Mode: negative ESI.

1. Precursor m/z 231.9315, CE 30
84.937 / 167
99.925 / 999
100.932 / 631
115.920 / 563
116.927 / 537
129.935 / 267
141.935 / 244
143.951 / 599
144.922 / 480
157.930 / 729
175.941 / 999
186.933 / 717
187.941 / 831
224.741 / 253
Reads as inorganic or metal-containing ion. RT = 793 s

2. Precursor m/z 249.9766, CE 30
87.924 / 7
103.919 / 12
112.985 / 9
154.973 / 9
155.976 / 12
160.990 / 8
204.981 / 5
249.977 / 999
Reads as inorganic or metal-containing ion. RT = 797 s

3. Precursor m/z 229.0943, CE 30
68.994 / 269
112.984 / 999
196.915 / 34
Ion formula probably C8H13N4O4-. Another ion of the same compound would help confirm this. Some main peaks are unassigned, so the spectrum may be mixed. The spectrum may be mixed. RT = 790 s

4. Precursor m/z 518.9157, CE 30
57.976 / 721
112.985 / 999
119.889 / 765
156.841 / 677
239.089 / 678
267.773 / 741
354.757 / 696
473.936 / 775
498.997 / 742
Reads as inorganic or metal-containing ion. RT = 795 s

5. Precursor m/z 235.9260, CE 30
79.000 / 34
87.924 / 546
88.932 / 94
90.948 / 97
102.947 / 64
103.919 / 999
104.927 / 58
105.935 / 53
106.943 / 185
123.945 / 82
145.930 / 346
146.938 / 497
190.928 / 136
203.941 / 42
Reads as inorganic or metal-containing ion. RT = 796 s

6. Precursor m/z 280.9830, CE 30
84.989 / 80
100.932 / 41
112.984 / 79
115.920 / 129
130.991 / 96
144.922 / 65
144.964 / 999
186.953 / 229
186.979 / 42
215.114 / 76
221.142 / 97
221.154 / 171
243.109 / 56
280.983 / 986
Reads as inorganic or metal-containing ion. RT = 796 s

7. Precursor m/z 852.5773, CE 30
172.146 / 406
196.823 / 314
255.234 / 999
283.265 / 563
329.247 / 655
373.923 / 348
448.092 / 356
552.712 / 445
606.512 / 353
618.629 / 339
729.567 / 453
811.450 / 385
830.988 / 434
Tentatively the lipid PC 38:5 (C46H82NO8P, [M+HCOO]-). RT = 796 s.
Peak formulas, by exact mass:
- 729.567 C45H77O7- (loss of C2H6NO3P)
- 606.512 C37H68NO5-
- 329.247 C22H33O2-
- 283.265 C18H35O2-
- 255.234 C16H31O2-

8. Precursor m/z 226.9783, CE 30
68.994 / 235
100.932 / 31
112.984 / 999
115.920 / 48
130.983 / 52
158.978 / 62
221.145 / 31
Reads as inorganic or metal-containing ion. RT = 794 s

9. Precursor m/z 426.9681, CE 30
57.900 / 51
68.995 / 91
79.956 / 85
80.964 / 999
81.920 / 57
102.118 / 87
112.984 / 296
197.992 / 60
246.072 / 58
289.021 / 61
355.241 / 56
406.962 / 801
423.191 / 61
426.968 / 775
Reads as inorganic or metal-containing ion. RT = 799 s

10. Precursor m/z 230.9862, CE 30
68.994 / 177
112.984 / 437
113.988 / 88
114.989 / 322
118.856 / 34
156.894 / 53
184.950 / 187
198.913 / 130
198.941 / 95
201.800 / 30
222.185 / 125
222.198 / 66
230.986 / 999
Reads as inorganic or metal-containing ion. RT = 799 s

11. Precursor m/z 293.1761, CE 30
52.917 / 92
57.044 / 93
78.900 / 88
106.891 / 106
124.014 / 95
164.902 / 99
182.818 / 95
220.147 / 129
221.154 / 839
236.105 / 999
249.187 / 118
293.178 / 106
Tentatively CC(C)(C)C1=CC(O)(CCC(=O)O)C=C(C(C)(C)C)C1=O (C17H26O4, [M-H]-). A better scan would help confirm this. RT = 797 s.
Peak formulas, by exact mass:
- 293.178 C17H25O4- precursor
- 236.105 C13H16O4-•
- 221.154 C14H21O2- (loss of C3H4O2)
- 220.147 C14H20O2-•
Candidates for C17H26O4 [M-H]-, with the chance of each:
- CC(C)(C)C1=CC(O)(CCC(=O)O)C=C(C(C)(C)C)C1=O: 0.64
- 2-(3,5-ditert-butyl-4-hydroxyphenoxy)propanoic acid, CC(Oc1cc(C(C)(C)C)c(O)c(C(C)(C)C)c1)C(=O)O: 0.09
- none of these: 0.27

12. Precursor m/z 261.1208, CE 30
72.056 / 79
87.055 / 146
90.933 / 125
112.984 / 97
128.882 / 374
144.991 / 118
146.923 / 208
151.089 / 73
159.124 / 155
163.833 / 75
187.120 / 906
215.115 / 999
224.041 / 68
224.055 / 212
Ion formula probably C9H17N4O5-. RT = 789 s.
Peak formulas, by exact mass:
- 215.115 C8H15N4O3- (loss of CH2O2)
- 187.120 C7H15N4O2- (loss of C2H2O3)
- 159.124 C6H15N4O- (loss of C3H2O4)
- 87.055 C3H7N2O- (loss of C6H10N2O4)

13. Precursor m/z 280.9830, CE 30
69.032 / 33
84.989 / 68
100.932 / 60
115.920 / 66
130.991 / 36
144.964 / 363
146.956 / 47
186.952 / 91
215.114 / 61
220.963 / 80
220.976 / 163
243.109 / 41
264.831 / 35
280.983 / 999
Reads as inorganic or metal-containing ion. RT = 791 s

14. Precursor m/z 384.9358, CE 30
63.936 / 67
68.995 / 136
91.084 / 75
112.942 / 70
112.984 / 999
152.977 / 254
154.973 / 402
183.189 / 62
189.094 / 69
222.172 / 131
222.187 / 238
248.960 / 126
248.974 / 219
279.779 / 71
Reads as inorganic or metal-containing ion. RT = 799 s

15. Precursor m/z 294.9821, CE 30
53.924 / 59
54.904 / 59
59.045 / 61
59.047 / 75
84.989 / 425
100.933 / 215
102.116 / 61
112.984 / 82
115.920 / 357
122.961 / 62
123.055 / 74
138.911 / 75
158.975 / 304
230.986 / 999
Reads as inorganic or metal-containing ion. RT = 795 s

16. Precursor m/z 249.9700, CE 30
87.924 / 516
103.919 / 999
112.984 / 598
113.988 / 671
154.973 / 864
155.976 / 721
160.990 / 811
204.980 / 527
Reads as inorganic or metal-containing ion. The spectrum may be mixed. RT = 789 s

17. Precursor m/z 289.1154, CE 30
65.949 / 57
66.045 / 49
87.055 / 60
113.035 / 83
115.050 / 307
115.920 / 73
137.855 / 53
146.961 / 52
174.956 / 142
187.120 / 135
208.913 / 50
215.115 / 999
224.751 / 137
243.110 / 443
Ion formula probably C10H17N4O6-. Class: Carboxylic acids and derivatives. RT = 798 s.
Peak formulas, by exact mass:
- 243.110 C9H15N4O4- (loss of CH2O2)
- 215.115 C8H15N4O3- (loss of C2H2O3)
- 187.120 C7H15N4O2- (loss of C3H2O4)
- 115.050 C4H7N2O2- (loss of C6H10N2O4)
- 113.035 C4H5N2O2- (loss of C6H12N2O4)

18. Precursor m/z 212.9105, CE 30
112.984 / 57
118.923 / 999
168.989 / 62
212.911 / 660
Reads as inorganic or metal-containing ion. RT = 798 s

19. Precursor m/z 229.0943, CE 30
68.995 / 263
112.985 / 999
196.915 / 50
Ion formula probably C8H13N4O4-. Another ion of the same compound would help confirm this. Some main peaks are unassigned, so the spectrum may be mixed. The spectrum may be mixed. RT = 795 s

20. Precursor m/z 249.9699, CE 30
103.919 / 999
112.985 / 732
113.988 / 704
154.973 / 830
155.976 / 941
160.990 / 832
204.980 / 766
Reads as inorganic or metal-containing ion. The spectrum may be mixed. RT = 794 s

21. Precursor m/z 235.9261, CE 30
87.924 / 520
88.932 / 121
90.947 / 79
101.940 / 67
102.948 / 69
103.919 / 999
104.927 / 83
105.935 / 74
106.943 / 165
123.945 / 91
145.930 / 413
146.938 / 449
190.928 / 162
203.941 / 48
Reads as inorganic or metal-containing ion. RT = 791 s

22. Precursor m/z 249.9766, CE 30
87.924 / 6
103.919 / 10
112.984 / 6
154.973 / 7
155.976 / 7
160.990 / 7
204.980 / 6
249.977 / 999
Reads as inorganic or metal-containing ion. RT = 792 s

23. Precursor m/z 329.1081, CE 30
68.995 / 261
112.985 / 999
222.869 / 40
C10H16F3N4O5-; most likely C8H16N4O3 as [M+CF3COO]-. No structure assigned. Class: Carboxylic acids and derivatives. Another ion of the same compound would help confirm this. RT = 799 s.
Peak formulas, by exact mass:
- 112.985 C2F3O2-

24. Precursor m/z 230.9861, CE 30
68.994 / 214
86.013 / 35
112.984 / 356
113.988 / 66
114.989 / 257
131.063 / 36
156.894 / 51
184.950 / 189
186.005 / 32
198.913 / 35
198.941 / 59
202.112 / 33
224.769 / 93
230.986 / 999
Reads as inorganic or metal-containing ion. RT = 793 s

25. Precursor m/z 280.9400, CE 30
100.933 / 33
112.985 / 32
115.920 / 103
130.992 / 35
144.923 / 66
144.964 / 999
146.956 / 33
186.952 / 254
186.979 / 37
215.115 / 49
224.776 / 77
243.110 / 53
Reads as inorganic or metal-containing ion. The spectrum may be mixed. RT = 799 s

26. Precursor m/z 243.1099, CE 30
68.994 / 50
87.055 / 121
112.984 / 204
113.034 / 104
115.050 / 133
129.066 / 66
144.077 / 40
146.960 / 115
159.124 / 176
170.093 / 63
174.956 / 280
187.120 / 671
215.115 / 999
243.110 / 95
Probably not a sample metabolite as such: magnesium adduct ion, MgC11H15N4O-. RT = 794 s

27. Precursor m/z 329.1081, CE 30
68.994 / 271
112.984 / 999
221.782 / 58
C10H16F3N4O5-; most likely C8H16N4O3 as [M+CF3COO]-. No structure assigned. Class: Carboxylic acids and derivatives. Another ion of the same compound would help confirm this. RT = 793 s.
Peak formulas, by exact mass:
- 112.984 C2F3O2-

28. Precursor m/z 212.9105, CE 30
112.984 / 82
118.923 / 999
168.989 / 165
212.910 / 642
Reads as inorganic or metal-containing ion. RT = 793 s

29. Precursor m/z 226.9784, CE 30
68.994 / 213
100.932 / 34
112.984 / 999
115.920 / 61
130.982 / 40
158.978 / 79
Reads as inorganic or metal-containing ion. RT = 789 s

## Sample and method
Acquired on: Thermo Q Exactive HF-X Orbitrap
Method: reversed phase C30, polarity switching
Run type: pooled QC
Sample metadata: sample source: Plasma VLDL Fraction; chromatography: Reversed phase; Thermo Accucore C30 (150 x 2.1 mm, 2.6 µm); material: Blood (plasma); sec fraction: QC Pool
Data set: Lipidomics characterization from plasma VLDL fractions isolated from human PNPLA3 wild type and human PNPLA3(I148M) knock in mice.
